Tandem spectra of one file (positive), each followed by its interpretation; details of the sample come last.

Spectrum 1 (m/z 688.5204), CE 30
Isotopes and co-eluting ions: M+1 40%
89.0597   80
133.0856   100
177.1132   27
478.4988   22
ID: Peaks explained: 133.0856 C6H13O3+, 89.0597 C4H9O2+. Tentatively CCCCCCCCCCCCOCCOCCOCCOCCOCCOCCOCCOCCOCCOCCOCCO or a related isomer (C34H70O12, [M+NH4]+). Confidence 0.69. Retention 21.9 min.
Ranked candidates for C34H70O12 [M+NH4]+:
  CCCCCCCCCCCCOCCOCCOCCOCCOCCOCCOCCOCCOCCOCCOCCO 0.69
  none of these 0.31

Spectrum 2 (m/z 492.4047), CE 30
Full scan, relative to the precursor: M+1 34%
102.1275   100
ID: Best ion formula, uncertain: C30H54NO4+. Confidence 0.73. Retention 22.0 min.

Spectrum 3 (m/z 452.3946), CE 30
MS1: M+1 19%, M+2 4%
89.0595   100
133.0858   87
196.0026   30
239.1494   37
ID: Tentatively CCCCCCCCCCCCCCOCCOCCOCCOCCOCCO or a related isomer (C24H50O6, [M+NH4]+). Confidence 0.54. Retention 21.9 min.
Ranked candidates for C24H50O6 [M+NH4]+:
  CCCCCCCCCCCCCCOCCOCCOCCOCCOCCO 0.54
  none of these 0.46

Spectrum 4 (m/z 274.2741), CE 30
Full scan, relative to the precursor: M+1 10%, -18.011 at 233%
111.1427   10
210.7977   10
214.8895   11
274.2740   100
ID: Best ion formula, uncertain: C16H36NO2+. Another ion of the same compound would help confirm this. Retention 21.9 min.

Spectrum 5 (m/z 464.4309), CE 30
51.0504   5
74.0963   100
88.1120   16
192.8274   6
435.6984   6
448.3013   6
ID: By mass alone: 88.1120 C5H14N+, 74.0963 C4H12N+. No formula scored well. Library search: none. The spectrum may be mixed. Retention 21.9 min.

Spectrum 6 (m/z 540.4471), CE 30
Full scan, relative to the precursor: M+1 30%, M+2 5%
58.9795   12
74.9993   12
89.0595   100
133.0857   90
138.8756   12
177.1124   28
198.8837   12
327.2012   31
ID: Tentatively CCCCCCCCCCCCCCOCCOCCOCCOCCOCCOCCOCCO or a related isomer (C28H58O8, [M+NH4]+). Confidence 0.59. Retention 22.0 min.
Ranked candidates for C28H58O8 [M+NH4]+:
  CCCCCCCCCCCCCCOCCOCCOCCOCCOCCOCCOCCO 0.59
  none of these 0.41

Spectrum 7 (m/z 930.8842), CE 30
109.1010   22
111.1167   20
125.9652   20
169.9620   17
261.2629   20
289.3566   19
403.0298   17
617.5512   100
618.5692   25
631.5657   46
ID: Best ion formula, uncertain: C60H116NO5+. A better scan would help confirm this. The spectrum may be mixed. Retention 21.9 min.

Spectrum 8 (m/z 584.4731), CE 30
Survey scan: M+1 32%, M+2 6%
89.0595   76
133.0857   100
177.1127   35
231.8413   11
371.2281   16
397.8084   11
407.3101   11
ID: Tentatively CCCCCCCCCCCCCCOCCOCCOCCOCCOCCOCCOCCOCCO or a related isomer (C30H62O9, [M+NH4]+). Likely class: Organooxygen compounds. Confidence 0.60. Retention 21.9 min.
Ranked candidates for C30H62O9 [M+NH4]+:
  CCCCCCCCCCCCCCOCCOCCOCCOCCOCCOCCOCCOCCO 0.60
  none of these 0.40

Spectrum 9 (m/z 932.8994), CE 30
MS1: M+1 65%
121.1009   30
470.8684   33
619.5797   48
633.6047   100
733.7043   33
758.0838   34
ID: Fragment formulas: 733.7043 C48H93O4+, 121.1009 C9H13+. Best ion formula, uncertain: C60H118NO5+. Confidence 0.50. Retention 21.9 min.

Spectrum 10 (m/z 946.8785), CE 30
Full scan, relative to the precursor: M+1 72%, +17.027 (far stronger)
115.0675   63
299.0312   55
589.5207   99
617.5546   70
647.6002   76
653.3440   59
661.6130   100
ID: Best ion formula, uncertain: C60H116NO6+. Retention 21.9 min.

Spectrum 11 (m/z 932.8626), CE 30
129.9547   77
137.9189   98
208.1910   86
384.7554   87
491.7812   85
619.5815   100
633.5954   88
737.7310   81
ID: Best ion formula, uncertain: C59H114NO6+. A better scan would help confirm this. Much of the strong signal is not assigned to this ion. The spectrum may be mixed. Retention 21.9 min.

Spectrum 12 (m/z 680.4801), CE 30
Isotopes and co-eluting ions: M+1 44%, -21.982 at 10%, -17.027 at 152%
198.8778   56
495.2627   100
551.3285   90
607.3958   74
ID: Best ion formula, uncertain: C42H67NO4P+. Retention 21.9 min.

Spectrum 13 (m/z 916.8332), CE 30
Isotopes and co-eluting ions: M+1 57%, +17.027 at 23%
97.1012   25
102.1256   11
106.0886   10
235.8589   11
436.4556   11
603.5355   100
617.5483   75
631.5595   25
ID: Fragments: 617.5483 C40H73O4+, 97.1012 C7H13+. Composition C58H110NO6+; not identified further. Retention 22.0 min.

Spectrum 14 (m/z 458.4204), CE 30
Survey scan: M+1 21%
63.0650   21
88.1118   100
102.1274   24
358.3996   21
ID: Peaks explained: 102.1274 C6H16N+, 88.1118 C5H14N+. Best ion formula, uncertain: C27H56NO4+. Confidence 0.83. Retention 21.9 min.

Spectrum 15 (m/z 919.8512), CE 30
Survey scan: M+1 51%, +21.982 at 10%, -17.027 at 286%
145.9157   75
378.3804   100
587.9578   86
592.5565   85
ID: Best ion formula, uncertain: C58H112NO6+. The selected precursor is its M+1 isotope peak. Retention 21.9 min.

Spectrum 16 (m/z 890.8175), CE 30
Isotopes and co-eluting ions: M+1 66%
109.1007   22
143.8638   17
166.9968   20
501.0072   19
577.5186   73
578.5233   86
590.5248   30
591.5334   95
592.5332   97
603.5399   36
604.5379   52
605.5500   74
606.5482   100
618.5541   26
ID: Peaks explained: 605.5500 C39H73O4+, 591.5334 C38H71O4+, 577.5186 C37H69O4+. Composition C56H108NO6+; not identified further. Retention 21.9 min.

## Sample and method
Organism: Caenorhabditis elegans
Mass spectrometer: Thermo Orbitrap ID-X Tribrid
Time: day 1 adult
Material: whole worms (day 1 adults)
Genotype: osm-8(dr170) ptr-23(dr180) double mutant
Method: positive mode lipidomics, C18
Medium: NGM plates with OP50, 51 mM NaCl
Sample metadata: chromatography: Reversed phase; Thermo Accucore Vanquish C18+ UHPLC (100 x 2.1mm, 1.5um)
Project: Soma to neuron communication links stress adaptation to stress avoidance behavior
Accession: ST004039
